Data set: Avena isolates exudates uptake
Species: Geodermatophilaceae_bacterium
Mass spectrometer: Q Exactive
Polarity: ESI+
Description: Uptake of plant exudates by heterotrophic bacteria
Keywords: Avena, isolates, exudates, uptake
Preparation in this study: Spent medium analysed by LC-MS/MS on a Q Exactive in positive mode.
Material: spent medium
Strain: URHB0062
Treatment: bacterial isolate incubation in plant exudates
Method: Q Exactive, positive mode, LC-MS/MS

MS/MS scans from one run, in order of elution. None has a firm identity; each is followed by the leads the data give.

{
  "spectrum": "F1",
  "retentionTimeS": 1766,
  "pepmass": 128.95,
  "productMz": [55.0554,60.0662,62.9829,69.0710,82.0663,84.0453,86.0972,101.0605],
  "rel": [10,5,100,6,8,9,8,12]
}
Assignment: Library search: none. No confident formula.

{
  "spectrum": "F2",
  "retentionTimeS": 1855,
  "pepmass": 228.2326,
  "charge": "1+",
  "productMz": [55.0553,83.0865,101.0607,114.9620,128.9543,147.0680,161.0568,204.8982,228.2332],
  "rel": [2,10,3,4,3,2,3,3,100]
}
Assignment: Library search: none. No confident formula. Fragments with one fitting formula: 83.0865 C6H11+.

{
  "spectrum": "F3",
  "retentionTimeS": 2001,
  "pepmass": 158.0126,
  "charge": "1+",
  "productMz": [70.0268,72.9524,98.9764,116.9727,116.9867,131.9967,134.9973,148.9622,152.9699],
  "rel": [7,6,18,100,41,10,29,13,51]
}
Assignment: Likely inorganic or metal-containing ion. Estimated probability 0.80.

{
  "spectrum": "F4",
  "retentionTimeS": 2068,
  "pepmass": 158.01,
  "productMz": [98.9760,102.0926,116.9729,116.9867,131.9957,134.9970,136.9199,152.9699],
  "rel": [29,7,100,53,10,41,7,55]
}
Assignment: Likely inorganic or metal-containing ion. Estimated probability 0.80.

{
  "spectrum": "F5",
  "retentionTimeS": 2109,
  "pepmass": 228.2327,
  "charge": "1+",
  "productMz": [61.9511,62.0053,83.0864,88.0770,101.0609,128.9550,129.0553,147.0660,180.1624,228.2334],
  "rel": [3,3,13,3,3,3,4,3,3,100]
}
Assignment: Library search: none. No confident formula. Fragments with one fitting formula: 83.0864 C6H11+.

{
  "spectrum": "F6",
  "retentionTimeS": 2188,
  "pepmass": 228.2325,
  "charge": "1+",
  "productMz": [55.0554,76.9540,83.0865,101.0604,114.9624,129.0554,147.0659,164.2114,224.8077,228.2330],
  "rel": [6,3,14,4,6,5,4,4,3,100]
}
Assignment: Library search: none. No confident formula. Fragments with one fitting formula: 83.0865 C6H11+.

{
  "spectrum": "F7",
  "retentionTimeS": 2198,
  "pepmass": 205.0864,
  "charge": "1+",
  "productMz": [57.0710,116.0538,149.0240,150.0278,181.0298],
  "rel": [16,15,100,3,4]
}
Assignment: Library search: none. No confident formula.

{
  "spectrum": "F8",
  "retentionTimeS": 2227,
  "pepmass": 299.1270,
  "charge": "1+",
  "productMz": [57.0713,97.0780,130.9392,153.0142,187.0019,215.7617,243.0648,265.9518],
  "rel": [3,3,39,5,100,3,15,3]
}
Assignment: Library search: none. No confident formula.

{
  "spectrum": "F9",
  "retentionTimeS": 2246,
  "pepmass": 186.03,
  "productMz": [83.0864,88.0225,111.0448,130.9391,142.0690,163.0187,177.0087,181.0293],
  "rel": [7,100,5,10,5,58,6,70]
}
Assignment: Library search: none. No confident formula.

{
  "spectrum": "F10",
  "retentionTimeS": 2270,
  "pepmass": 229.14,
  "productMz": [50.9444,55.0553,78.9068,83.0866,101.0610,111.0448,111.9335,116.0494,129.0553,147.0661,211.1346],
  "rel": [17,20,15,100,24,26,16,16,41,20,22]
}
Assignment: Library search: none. No confident formula.

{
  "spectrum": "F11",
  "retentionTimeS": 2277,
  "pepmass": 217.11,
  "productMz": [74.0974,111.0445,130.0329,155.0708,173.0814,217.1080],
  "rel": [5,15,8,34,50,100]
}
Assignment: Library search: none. No confident formula. Fragments with one fitting formula: 74.0974 C4H12N+.

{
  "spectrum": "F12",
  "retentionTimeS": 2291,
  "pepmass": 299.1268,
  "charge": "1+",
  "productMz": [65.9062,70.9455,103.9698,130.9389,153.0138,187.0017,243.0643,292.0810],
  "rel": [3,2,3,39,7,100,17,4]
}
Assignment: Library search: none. No confident formula.

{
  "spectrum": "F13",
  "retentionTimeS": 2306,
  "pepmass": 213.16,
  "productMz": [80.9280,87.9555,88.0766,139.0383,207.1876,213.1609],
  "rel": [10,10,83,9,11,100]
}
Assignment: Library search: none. No confident formula. Fragments with one fitting formula: 88.0766 C4H10NO+.

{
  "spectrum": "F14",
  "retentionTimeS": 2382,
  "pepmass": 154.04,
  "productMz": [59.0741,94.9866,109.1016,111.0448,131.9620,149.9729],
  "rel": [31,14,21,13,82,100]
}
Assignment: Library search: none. No confident formula.

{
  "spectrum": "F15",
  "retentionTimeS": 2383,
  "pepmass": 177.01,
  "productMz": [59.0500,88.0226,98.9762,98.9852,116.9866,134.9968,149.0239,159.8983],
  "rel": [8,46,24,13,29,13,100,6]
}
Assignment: Reads as calcium adduct ion (CaC7H7NO2+). Estimated probability 0.71.

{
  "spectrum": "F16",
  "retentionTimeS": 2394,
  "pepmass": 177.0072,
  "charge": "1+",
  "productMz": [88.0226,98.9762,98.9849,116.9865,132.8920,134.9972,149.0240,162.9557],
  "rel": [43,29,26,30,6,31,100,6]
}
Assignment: Reads as calcium adduct ion (CaC4H9O5+). Estimated probability 0.59.

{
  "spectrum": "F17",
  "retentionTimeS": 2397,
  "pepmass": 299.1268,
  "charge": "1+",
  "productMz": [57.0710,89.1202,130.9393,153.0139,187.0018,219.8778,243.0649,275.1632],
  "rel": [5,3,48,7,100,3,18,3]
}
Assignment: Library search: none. No confident formula.

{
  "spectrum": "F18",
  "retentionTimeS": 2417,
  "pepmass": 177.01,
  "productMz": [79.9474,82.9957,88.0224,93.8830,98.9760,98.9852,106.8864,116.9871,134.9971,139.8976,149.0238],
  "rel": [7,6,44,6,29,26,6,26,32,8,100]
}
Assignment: Reads as calcium adduct ion (CaC7H7NO2+). Estimated probability 0.71.

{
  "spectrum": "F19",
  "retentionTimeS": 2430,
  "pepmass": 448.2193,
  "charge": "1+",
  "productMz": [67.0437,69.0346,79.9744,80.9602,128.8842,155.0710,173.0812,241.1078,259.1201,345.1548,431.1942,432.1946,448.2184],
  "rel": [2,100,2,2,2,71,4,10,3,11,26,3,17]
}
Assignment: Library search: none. No confident formula. Fragments with one fitting formula: 155.0710 C8H11O3+.
